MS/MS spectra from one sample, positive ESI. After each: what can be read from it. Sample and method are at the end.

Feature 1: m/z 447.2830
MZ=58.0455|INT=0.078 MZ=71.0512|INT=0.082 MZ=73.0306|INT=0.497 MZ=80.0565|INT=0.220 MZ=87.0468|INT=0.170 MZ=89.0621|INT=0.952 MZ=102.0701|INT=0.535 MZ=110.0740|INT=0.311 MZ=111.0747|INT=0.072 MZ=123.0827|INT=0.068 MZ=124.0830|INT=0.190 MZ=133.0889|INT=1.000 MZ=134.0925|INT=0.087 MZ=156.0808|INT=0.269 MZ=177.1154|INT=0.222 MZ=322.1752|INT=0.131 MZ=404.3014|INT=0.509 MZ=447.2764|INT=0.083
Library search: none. Formula: undetermined. By mass alone: 123.0827 C8H11O+, 71.0512 C4H7O+. Retention time: 283 s.

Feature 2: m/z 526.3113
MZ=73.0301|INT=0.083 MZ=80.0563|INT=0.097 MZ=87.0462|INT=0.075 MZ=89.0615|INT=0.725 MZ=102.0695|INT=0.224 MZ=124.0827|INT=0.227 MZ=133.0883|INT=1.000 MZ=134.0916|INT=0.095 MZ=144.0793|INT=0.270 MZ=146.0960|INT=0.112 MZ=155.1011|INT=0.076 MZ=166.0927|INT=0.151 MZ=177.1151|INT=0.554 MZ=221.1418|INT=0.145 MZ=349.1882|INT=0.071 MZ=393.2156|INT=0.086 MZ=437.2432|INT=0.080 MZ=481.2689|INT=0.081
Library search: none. Formula: undetermined. By mass alone: 89.0615 C4H9O2+, 87.0462 C4H7O2+, 73.0301 C3H5O2+. Commonly read as 89.0615 (polyethylene glycol unit), though other structures fit. Retention time: 290 s.

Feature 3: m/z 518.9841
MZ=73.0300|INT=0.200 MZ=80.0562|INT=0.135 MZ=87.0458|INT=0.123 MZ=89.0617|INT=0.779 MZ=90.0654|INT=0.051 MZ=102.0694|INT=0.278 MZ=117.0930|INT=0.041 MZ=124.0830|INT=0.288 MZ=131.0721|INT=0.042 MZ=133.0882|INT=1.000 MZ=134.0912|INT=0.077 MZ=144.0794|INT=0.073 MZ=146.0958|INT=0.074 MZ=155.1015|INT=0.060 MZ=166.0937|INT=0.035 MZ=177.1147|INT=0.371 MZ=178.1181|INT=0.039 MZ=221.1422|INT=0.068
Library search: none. Formula: undetermined. By mass alone: 89.0617 C4H9O2+, 87.0458 C4H7O2+, 73.0300 C3H5O2+. Commonly read as 89.0617 (polyethylene glycol unit), though other structures fit. Retention time: 290 s.

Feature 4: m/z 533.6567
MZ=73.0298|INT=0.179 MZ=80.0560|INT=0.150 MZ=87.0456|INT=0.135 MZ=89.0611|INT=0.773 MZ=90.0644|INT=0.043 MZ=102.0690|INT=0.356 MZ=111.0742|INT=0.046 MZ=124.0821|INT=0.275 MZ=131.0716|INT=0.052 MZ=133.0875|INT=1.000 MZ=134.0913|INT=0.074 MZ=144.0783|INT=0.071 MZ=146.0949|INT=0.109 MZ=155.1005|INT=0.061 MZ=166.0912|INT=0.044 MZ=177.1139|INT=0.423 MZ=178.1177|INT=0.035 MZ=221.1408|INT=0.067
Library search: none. Formula: undetermined. By mass alone: 89.0611 C4H9O2+, 87.0456 C4H7O2+, 73.0298 C3H5O2+. Commonly read as 89.0611 (polyethylene glycol unit), though other structures fit. Retention time: 292 s.

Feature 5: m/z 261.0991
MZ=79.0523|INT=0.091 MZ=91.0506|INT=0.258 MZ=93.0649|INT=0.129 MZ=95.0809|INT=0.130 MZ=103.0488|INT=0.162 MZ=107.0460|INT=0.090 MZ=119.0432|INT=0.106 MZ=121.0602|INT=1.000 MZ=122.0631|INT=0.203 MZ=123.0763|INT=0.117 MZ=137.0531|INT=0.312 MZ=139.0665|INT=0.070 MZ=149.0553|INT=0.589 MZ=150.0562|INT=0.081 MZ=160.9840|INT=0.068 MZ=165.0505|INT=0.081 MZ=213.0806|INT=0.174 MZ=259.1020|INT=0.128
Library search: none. Tentative formulas, best first: C10H18N2O4P+ (score 0.15, explains 67%). Retention time: 305 s.

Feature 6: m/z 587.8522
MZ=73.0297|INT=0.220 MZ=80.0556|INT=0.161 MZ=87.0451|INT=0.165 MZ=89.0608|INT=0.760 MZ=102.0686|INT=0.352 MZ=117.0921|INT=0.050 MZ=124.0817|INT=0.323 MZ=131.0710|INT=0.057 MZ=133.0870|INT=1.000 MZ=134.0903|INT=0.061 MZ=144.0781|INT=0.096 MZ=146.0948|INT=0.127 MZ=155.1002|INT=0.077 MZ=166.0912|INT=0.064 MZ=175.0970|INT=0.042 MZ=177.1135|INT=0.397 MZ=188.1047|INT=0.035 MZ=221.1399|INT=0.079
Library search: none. Formula: undetermined. By mass alone: 89.0608 C4H9O2+, 87.0451 C4H7O2+, 73.0297 C3H5O2+. Commonly read as 89.0608 (polyethylene glycol unit), though other structures fit. Retention time: 310 s.

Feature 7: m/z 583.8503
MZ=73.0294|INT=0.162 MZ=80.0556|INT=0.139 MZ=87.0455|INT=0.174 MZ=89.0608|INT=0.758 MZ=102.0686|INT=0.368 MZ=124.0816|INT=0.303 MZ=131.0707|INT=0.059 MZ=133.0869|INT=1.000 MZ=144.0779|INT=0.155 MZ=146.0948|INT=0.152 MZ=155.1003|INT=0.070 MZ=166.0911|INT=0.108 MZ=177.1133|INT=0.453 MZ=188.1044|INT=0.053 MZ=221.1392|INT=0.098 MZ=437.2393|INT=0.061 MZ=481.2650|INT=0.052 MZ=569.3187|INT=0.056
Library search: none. Formula: undetermined. By mass alone: 89.0608 C4H9O2+, 87.0455 C4H7O2+, 73.0294 C3H5O2+. Commonly read as 89.0608 (polyethylene glycol unit), though other structures fit. Retention time: 311 s.

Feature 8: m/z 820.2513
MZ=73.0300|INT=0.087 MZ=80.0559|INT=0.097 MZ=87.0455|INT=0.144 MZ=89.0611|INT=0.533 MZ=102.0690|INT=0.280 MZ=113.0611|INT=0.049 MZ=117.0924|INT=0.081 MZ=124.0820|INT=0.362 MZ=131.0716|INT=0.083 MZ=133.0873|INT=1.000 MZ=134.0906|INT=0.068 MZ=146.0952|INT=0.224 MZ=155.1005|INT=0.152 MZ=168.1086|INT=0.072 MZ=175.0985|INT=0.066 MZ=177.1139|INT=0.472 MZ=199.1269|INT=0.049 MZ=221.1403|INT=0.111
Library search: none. Formula: undetermined. By mass alone: 89.0611 C4H9O2+, 87.0455 C4H7O2+, 73.0300 C3H5O2+. Commonly read as 89.0611 (polyethylene glycol unit), though other structures fit. Retention time: 325 s.

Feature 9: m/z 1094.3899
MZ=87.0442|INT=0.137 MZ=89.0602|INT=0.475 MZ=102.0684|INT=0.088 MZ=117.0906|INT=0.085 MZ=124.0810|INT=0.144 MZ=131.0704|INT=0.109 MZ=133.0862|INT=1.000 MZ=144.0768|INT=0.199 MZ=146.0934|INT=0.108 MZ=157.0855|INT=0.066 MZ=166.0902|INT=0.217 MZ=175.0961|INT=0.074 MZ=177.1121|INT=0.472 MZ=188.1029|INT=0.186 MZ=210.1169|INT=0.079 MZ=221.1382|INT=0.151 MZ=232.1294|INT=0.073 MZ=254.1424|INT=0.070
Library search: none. Formula: undetermined. By mass alone: 89.0602 C4H9O2+, 87.0442 C4H7O2+. Commonly read as 89.0602 (polyethylene glycol unit), though other structures fit. Retention time: 336 s.

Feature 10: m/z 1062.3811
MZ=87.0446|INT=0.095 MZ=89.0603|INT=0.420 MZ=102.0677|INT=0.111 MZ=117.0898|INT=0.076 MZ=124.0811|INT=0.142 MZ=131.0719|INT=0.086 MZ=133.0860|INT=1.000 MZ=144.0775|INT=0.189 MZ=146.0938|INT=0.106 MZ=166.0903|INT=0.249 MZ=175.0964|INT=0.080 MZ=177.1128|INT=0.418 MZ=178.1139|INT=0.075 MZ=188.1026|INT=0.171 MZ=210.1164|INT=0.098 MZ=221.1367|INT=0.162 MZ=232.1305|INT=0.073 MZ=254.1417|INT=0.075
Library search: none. Formula: undetermined. By mass alone: 89.0603 C4H9O2+, 87.0446 C4H7O2+. Commonly read as 89.0603 (polyethylene glycol unit), though other structures fit. Retention time: 336 s.

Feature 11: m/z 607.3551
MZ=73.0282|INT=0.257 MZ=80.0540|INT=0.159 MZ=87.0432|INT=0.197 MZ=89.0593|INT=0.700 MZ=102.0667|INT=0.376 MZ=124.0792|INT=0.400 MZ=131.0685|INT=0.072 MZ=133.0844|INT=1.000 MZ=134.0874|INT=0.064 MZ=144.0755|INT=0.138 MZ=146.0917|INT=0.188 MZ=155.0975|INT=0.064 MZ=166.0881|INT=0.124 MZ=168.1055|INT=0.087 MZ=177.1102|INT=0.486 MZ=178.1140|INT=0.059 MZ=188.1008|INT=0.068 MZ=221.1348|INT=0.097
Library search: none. Formula: undetermined. By mass alone: 146.0917 C5H12N3O2+, 89.0593 C4H9O2+, 87.0432 C4H7O2+, 73.0282 C3H5O2+. Commonly read as 89.0593 (polyethylene glycol unit), though other structures fit. Retention time: 339 s.

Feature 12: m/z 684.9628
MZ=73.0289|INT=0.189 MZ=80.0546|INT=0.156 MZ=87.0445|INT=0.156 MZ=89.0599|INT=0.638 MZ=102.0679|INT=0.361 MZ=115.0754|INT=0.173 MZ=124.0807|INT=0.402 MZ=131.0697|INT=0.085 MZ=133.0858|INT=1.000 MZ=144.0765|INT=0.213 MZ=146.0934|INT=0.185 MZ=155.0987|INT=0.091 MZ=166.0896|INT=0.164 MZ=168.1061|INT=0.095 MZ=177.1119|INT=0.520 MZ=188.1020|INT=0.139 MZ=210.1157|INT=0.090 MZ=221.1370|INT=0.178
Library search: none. Formula: undetermined. By mass alone: 89.0599 C4H9O2+, 87.0445 C4H7O2+, 73.0289 C3H5O2+. Commonly read as 89.0599 (polyethylene glycol unit), though other structures fit. Retention time: 348 s.

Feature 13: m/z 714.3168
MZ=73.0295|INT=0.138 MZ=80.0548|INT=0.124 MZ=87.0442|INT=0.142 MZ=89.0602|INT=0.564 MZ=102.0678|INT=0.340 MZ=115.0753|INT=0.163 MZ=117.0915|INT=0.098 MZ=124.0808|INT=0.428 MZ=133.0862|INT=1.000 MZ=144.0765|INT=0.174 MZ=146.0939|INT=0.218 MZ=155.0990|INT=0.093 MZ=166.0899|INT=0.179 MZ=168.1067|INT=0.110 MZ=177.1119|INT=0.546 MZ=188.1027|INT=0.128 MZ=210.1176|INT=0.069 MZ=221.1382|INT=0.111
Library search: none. Formula: undetermined. By mass alone: 89.0602 C4H9O2+, 87.0442 C4H7O2+, 73.0295 C3H5O2+. Commonly read as 89.0602 (polyethylene glycol unit), though other structures fit. Retention time: 349 s.

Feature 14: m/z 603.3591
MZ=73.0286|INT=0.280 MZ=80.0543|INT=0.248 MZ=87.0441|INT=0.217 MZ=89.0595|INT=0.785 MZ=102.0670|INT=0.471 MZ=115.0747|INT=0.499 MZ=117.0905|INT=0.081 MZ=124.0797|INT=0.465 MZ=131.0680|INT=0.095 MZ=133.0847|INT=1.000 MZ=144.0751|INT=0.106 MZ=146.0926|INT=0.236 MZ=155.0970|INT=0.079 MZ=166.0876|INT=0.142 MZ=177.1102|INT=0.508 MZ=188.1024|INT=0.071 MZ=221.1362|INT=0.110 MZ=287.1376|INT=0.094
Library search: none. Formula: undetermined. By mass alone: 89.0595 C4H9O2+, 87.0441 C4H7O2+, 73.0286 C3H5O2+. Commonly read as 89.0595 (polyethylene glycol unit), though other structures fit. Retention time: 351 s.

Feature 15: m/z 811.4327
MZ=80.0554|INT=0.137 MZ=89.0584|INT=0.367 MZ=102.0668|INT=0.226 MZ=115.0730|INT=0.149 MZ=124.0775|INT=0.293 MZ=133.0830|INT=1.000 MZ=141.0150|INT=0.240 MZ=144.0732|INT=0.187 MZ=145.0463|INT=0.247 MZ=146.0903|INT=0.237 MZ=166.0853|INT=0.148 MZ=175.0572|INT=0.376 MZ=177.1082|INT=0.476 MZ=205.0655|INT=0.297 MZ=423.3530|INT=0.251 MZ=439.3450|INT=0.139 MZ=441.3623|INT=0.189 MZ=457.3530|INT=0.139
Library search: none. Formula: undetermined. By mass alone: 89.0584 C4H9O2+. Commonly read as 89.0584 (polyethylene glycol unit), though other structures fit. Retention time: 352 s.

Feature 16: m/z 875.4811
MZ=123.0443|INT=0.066(C7H7O2+) MZ=123.0813|INT=0.053(C8H11O+) MZ=133.0859|INT=0.064(C6H13O3+) MZ=137.0964|INT=0.062(C9H13O+) MZ=181.0837|INT=0.051(C8H14NaO3+) MZ=195.1004|INT=0.067(C9H16NaO3+) MZ=197.0782|INT=0.057(C8H14NaO4+) MZ=209.0827|INT=0.051(C11H13O4+) MZ=211.0987|INT=0.068(C11H15O4+) MZ=237.1122|INT=0.078 MZ=255.1219|INT=0.054 MZ=367.1778|INT=0.061 MZ=403.1934|INT=0.049 MZ=441.2116|INT=0.053 MZ=457.2051|INT=0.057 MZ=459.2242|INT=0.057 MZ=873.4589|INT=0.058 MZ=875.4800|INT=1.000(C45H72NaO15+ (precursor))
Ion C45H72NaO15+, likely [M+Na]+ of C45H72O15; structure open. This ion alone may not settle the call. Confidence 0.88. Retention time: 370 s.

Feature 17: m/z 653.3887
MZ=123.0423|INT=0.035(C5H8NaO2+) MZ=123.0833|INT=0.021 MZ=133.0870|INT=0.020(C6H13O3+) MZ=137.0586|INT=0.025(C6H10NaO2+) MZ=177.0907|INT=0.017 MZ=179.1037|INT=0.018(C9H16NaO2+) MZ=181.0847|INT=0.019(C8H14NaO3+) MZ=197.0778|INT=0.030(C8H14NaO4+) MZ=209.0798|INT=0.030 MZ=238.0751|INT=0.027 MZ=255.1235|INT=0.020 MZ=329.1589|INT=0.022 MZ=367.1733|INT=0.017 MZ=595.3816|INT=0.032 MZ=649.4482|INT=0.020 MZ=650.4559|INT=0.168 MZ=651.4167|INT=0.056 MZ=653.3889|INT=1.000(C33H58NaO11+ (precursor))
Ion C33H58NaO11+, likely [M+Na]+ of C33H58O11; structure open. This ion alone may not settle the call. Confidence 0.84. Retention time: 452 s.

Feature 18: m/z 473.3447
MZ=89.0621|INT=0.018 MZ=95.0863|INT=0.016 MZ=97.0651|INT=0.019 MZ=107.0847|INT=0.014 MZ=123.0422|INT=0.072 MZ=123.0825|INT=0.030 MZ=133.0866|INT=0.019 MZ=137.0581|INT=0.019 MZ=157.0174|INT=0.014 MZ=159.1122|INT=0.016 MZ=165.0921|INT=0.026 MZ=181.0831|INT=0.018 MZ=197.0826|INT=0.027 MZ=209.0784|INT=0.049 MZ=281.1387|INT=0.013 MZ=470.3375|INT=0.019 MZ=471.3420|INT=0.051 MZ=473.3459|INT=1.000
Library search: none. Formula: undetermined. By mass alone: 123.0825 C8H11O+, 95.0863 C7H11+. Retention time: 454 s.

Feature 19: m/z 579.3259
MZ=123.0416|INT=0.265 MZ=137.0574|INT=0.105 MZ=180.9898|INT=0.489(C4H6O6P+) MZ=181.0847|INT=0.110 MZ=197.0773|INT=0.114 MZ=216.9883|INT=0.120 MZ=234.9989|INT=0.397(C7H8O7P+) MZ=235.1328|INT=0.091(C14H19O3+) MZ=237.0489|INT=0.099 MZ=237.1107|INT=0.078 MZ=244.9832|INT=0.244(C8H6O7P+) MZ=262.9944|INT=1.000(C8H8O8P+) MZ=277.1031|INT=0.104 MZ=295.1503|INT=0.099 MZ=319.0548|INT=0.108 MZ=323.1435|INT=0.088 MZ=329.1542|INT=0.176(C16H26O5P+) MZ=375.1216|INT=0.105
Best ion formula, uncertain: C28H52O10P+. This ion alone may not settle the call. Confidence 0.77. Retention time: 517 s.

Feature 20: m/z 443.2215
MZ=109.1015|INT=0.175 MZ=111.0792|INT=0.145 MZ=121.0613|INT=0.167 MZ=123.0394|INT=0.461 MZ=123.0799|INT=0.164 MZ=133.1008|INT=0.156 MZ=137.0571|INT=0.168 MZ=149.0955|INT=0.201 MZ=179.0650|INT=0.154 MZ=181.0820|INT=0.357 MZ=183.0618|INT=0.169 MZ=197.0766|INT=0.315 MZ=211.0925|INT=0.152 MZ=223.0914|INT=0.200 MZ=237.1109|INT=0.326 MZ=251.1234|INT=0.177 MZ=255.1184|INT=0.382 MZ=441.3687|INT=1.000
Best ion formula, uncertain: C20H36NaO9+. This scan alone may not settle the call. Retention time: 558 s.

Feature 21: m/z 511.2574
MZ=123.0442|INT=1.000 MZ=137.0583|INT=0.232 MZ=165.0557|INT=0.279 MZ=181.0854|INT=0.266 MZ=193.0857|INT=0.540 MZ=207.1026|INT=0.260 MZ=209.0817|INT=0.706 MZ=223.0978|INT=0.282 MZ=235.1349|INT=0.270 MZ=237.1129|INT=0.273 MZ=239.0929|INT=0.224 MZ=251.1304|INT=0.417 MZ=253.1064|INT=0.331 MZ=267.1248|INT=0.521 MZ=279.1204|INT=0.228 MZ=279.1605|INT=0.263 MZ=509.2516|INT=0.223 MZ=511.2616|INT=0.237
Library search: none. Tentative formulas, best first: C26H39O10+ (score 0.11, explains 92%). Retention time: 729 s.

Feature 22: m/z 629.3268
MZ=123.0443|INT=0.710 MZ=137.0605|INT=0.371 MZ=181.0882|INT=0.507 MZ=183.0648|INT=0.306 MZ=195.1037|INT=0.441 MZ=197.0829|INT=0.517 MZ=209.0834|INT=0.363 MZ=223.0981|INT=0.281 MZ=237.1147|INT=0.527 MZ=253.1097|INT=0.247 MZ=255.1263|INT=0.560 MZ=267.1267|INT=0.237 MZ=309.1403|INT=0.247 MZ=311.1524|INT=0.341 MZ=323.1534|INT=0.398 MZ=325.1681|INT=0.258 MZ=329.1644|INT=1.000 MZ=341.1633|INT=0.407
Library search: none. Tentative formulas, best first: C28H54O13P+ (score 0.10, explains 100%). Retention time: 747 s.

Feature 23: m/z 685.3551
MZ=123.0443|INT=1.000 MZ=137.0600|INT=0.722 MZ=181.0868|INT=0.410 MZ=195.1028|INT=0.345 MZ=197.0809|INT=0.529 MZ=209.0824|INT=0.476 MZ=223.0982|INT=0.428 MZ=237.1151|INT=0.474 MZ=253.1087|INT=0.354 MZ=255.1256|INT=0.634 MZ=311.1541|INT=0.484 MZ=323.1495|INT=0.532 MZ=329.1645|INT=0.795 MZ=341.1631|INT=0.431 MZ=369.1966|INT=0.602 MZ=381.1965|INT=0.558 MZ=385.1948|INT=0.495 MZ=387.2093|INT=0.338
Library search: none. Formula: undetermined. Retention time: 753 s.

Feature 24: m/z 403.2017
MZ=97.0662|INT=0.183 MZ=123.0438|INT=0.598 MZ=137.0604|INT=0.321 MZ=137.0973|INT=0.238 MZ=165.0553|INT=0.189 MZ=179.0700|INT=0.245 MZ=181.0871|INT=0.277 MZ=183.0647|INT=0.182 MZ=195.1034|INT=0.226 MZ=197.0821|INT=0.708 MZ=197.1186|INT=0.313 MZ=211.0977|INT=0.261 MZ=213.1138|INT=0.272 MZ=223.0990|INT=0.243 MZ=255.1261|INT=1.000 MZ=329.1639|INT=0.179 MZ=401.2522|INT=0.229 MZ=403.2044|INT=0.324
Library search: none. Formula: undetermined. Retention time: 787 s.

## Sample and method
Organism or sample type: Homo sapiens
Mass spectrometer: maXis
Method: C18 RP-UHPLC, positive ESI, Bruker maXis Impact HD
Material: feces (swab extract)
Extract: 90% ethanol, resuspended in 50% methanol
Project: feeding study
Tags: human, fecal, swab wash test
